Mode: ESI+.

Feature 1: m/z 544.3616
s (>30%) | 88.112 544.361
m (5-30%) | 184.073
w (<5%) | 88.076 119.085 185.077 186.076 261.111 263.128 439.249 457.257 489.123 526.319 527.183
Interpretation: By mass alone: 119.085 C9H11+, 88.112 C5H14N+, 88.076 C4H10NO+. Formula: undetermined. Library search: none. Retention 1.0 min.

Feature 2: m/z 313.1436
s (>30%) | 91.055 [C7H7+] 149.023 [C8H5O3+]
m (5-30%) | 205.085 [C12H13O3+] 313.143 [precursor]
w (<5%) | 65.041 121.028 239.069
Interpretation: [M+H]+ of C19H20O4; a weak lead is Benzyl butyl phthalate, CCCCOC(=O)c1ccccc1C(=O)OCc1ccccc1 or something close to it. Class: Benzene and substituted derivatives. Retention 1.0 min.
Ranked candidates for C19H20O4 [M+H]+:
- Benzyl butyl phthalate, CCCCOC(=O)c1ccccc1C(=O)OCc1ccccc1, p=0.58
- something else, p=0.42

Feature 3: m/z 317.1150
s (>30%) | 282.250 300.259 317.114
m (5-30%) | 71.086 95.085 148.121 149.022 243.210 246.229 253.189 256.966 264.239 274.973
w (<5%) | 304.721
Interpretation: By mass alone: 95.085 C7H11+, 71.086 C5H11+. Formula: undetermined. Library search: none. Retention 1.0 min.

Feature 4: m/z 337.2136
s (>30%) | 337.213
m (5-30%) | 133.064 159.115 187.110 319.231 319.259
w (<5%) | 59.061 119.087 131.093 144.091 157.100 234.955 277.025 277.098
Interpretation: The ion is C18H34KO3+. This ion alone may not settle the call. Retention 1.0 min.

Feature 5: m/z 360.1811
s (>30%) | 163.074 [C10H11O2+]
m (5-30%) | 105.033 [C7H5O+] 343.154 [C20H23O5+ (loss of NH3)]
w (<5%) | 360.183 [precursor]
Interpretation: [M+NH4]+ of C20H22O5; a weak lead is Di(propylene glycol) dibenzoate, CC(COCC(C)OC(=O)c1ccccc1)OC(=O)c1ccccc1 or something close to it. Retention 1.0 min.
Ranked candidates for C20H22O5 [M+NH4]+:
- Di(propylene glycol) dibenzoate, CC(COCC(C)OC(=O)c1ccccc1)OC(=O)c1ccccc1, p=0.29
- 2-(2-benzoyloxypropoxy)propyl benzoate, CC(COC(=O)c1ccccc1)OCC(C)OC(=O)c1ccccc1, p=0.10
- 2-(1-benzoyloxypropan-2-yloxy)propyl benzoate, CC(COC(=O)c1ccccc1)OC(C)COC(=O)c1ccccc1, p=0.08
- 3-(3-benzoyloxypropoxy)propyl benzoate, O=C(OCCCOCCCOC(=O)c1ccccc1)c1ccccc1, p=0.07
- something else, p=0.46

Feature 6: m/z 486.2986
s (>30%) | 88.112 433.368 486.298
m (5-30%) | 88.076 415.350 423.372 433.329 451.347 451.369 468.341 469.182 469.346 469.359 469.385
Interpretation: By mass alone: 88.112 C5H14N+, 88.076 C4H10NO+. Formula: undetermined. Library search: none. Retention 1.0 min.

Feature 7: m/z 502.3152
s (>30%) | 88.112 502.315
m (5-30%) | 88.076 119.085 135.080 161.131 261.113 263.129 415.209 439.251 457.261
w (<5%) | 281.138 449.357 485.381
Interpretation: By mass alone: 88.112 C5H14N+, 88.076 C4H10NO+. Formula: undetermined. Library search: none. Retention 1.0 min.

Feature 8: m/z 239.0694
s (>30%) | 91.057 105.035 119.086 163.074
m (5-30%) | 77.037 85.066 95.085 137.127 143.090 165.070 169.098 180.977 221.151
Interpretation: The ion is C15H11O3+. This scan alone may not settle the call. Retention 1.0 min.

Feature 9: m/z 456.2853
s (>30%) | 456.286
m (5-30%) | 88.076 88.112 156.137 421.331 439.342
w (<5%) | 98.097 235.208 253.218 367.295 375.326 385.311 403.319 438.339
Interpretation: By mass alone: 98.097 C6H12N+, 88.112 C5H14N+, 88.076 C4H10NO+. Formula: undetermined. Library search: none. Retention 1.1 min.

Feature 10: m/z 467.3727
s (>30%) | 403.357 [C27H47O2+ (loss of CH2O2 + H2O)] 413.341 [C28H45O2+ (loss of 3 H2O)] 431.352 [C28H47O3+ (loss of 2 H2O)] 449.362 [C28H49O4+ (loss of H2O)] 467.370 [precursor]
m (5-30%) | 81.070 [C6H9+] 265.214 [C17H29O2+] 291.229 [C19H31O2+] 301.220 319.226 389.339 [C26H45O2+ (loss of C2H6O3)] 407.159 414.344 450.360
Interpretation: Best ion formula, uncertain: C28H51O5+. This scan alone may not settle the call. Retention 1.1 min.

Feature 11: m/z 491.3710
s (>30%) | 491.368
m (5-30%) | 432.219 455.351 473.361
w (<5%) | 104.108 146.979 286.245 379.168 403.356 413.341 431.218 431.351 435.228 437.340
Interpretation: Neutral losses: H2O to 473.361, 3 H2O to 437.340, C2H4O2 to 431.351. By mass alone: 104.108 C5H14NO+. Formula: undetermined. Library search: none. Retention 1.1 min.

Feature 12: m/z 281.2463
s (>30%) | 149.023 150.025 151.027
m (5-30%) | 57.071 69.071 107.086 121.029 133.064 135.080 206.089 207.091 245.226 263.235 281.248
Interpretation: By mass alone: 107.086 C8H11+, 57.071 C4H9+. Formula: undetermined. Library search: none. Retention 1.1 min.

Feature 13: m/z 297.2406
s (>30%) | 150.026 279.231 [C18H31O2+ (loss of H2O)] 297.244 [precursor]
m (5-30%) | 71.092 121.102 133.063 [C9H9O+] 133.102 [C10H13+] 149.024 149.129 219.207 237.143 243.208 256.963 261.219 [C18H29O+ (loss of 2 H2O)]
Interpretation: Best ion formula, uncertain: C18H33O3+. Retention 1.1 min.

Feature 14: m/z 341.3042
s (>30%) | 281.245 [C18H33O2+ (loss of C3H8O)] 299.256 [C18H35O3+ (loss of C3H6)] 341.306 [precursor]
m (5-30%) | 67.054 [C5H7+] 71.087 81.071 [C6H9+] 95.087 97.101 [C7H13+] 155.143 [C10H19O+] 166.083 245.225 [C18H29+ (loss of C3H12O3)] 253.250 [C17H33O+ (loss of C4H8O2)] 263.235 [C18H31O+ (loss of C3H10O2)] 301.141
Interpretation: Ion C21H41O3+, likely [M+H]+ of C21H40O3; structure open. Retention 1.1 min.

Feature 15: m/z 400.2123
s (>30%) | 88.113 133.063 [C9H9O+] 233.116 [C14H17O3+] 300.165
m (5-30%) | 88.076 119.086 [C9H11+] 120.089 159.115 [C12H15+] 187.110 [C13H15O+] 199.073 200.077 299.160 337.179 [C22H25O3+ (loss of CH5NO2)] 400.211 [precursor]
Interpretation: Best ion formula, uncertain: C23H30NO5+. Retention 1.1 min.

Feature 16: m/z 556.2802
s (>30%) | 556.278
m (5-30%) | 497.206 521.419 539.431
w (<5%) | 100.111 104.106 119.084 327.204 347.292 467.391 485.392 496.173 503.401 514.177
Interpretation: Neutral losses: C3H9N to 497.206. By mass alone: 104.106 C5H14NO+, 100.111 C6H14N+. Often a marker: 104.106 (choline); isomers are possible. Formula: undetermined. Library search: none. Retention 1.1 min.

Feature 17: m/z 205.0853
s (>30%) | 149.022 [C8H5O3+ (loss of C4H8)]
m (5-30%) | 57.070 [C4H9+] 65.040 103.009 121.027 [C7H5O2+ (loss of C5H8O)] 145.052
w (<5%) | 79.054 84.996 115.057 121.102 133.099 145.005 169.965
Interpretation: Likely Monobutyl phthalate, CCCCOC(=O)c1ccccc1C(=O)O or a close isomer (C12H14O4, [M+H-H2O]+). Retention 1.1 min.
Ranked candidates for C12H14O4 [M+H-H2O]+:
- Monobutyl phthalate, CCCCOC(=O)c1ccccc1C(=O)O, p=0.40
- something else, p=0.60

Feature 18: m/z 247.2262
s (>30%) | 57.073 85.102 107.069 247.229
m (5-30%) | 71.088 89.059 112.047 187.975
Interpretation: By mass alone: 107.069 C4H11O3+, 89.059 C4H9O2+, 85.102 C6H13+. Often a marker: 89.059 (polyethylene glycol unit); isomers are possible. Formula: undetermined. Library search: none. Retention 1.1 min.

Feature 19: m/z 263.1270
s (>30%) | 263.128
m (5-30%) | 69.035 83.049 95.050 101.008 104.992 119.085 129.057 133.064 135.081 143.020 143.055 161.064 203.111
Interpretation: By mass alone: 95.050 C6H7O+, 69.035 C4H5O+. Formula: undetermined. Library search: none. Retention 1.1 min.

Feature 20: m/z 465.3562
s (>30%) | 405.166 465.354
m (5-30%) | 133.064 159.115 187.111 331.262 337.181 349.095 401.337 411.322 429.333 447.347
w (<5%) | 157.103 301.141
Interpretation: Best ion formula, uncertain: C28H49O5+. This scan alone may not settle the call. Retention 1.2 min.

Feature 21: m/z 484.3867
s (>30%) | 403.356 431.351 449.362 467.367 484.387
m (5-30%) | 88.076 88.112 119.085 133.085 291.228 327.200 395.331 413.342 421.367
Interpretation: By mass alone: 119.085 C9H11+, 88.112 C5H14N+, 88.076 C4H10NO+. Formula: undetermined. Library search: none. Retention 1.2 min.

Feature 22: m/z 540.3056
s (>30%) | 481.232 [C23H39NaO7P+ (loss of C3H9N)] 540.306 [precursor]
m (5-30%) | 104.107 [C5H14NO+] 487.377
w (<5%) | 119.082 146.980 274.273 [C16H36NO2+] 327.200 335.257 479.183 504.421 522.420 523.390 523.414
Interpretation: Ion C26H48NNaO7P+, likely [M+Na]+ of C26H48NO7P; structure open. Class: Glycerophospholipids. Retention 1.2 min.

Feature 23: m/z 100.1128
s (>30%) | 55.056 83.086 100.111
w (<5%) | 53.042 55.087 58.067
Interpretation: The ion is C6H14N+. Retention 1.2 min.

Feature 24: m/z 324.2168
s (>30%) | 149.022 [C8H5O3+] 279.156 324.216 [precursor]
m (5-30%) | 205.085 265.126 307.276
w (<5%) | 123.116
Interpretation: The ion is C18H30NO4+. This scan alone may not settle the call. Retention 1.2 min.
Ranked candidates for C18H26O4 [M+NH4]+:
- Dipentyl phthalate, CCCCCOC(=O)c1ccccc1C(=O)OCCCCC, p=0.30
- something else, p=0.70

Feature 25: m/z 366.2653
s (>30%) | 88.112 [C5H14N+]
m (5-30%) | 88.076 [C4H10NO+] 331.261 366.263 [precursor]
w (<5%) | 70.064 100.110 349.236 349.274
Interpretation: Best ion formula, uncertain: C21H36NO4+. Retention 1.2 min.

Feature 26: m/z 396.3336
s (>30%) | 119.085 [C9H11+] 133.064 [C9H9O+] 135.080 [C9H11O+] 207.101 239.147 [C10H23O6+] 263.126 379.306 [C20H43O6+ (loss of NH3)] 396.328 [precursor]
m (5-30%) | 89.060 [C4H9O2+] 107.085 [C8H11+] 133.085 [C6H13O3+] 173.095 199.108 229.215
Interpretation: Ion C20H46NO6+, likely [M+NH4]+ of C20H42O6; structure open. Retention 1.2 min.
Ranked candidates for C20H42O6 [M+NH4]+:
- 2-[2-[2-[2-(2-decoxyethoxy)ethoxy]ethoxy]ethoxy]ethanol, CCCCCCCCCCOCCOCCOCCOCCOCCO, p=0.47
- something else, p=0.53

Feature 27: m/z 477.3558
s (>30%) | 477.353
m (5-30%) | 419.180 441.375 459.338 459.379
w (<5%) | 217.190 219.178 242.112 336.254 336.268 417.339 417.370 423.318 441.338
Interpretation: Best ion formula, uncertain: C27H50NaO5+. This ion alone may not settle the call. Retention 1.2 min.

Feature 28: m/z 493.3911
s (>30%) | 475.376 [C30H51O4+ (loss of H2O)] 493.388 [precursor]
m (5-30%) | 415.358 [C28H47O2+ (loss of C2H6O3)] 420.239 433.162 433.364 [C28H49O3+ (loss of C2H4O2)] 437.197 439.360 457.368 [C30H49O3+ (loss of 2 H2O)] 476.311
w (<5%) | 184.078 319.298 [C22H39O+] 359.307 364.176
Interpretation: Best ion formula, uncertain: C30H53O5+. Retention 1.2 min.

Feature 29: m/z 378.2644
s (>30%) | 100.112 [C6H14N+] 378.262 [precursor]
m (5-30%) | 83.086 [C6H11+] 121.027 [C7H5O2+] 149.024 [C8H5O3+] 185.079 256.964 257.969 274.976 361.225 361.291
w (<5%) | 129.018 [C5H5O4+] 214.951 342.244
Interpretation: Ion C22H36NO4+, likely [M+H]+ of C22H35NO4; structure open. Retention 1.2 min.

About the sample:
Sample origin: Homo sapiens
Preparation in this study: Serum lipid extraction.
Method: LC-QTOF positive mode
Clinical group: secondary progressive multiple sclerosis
Material: serum
Study: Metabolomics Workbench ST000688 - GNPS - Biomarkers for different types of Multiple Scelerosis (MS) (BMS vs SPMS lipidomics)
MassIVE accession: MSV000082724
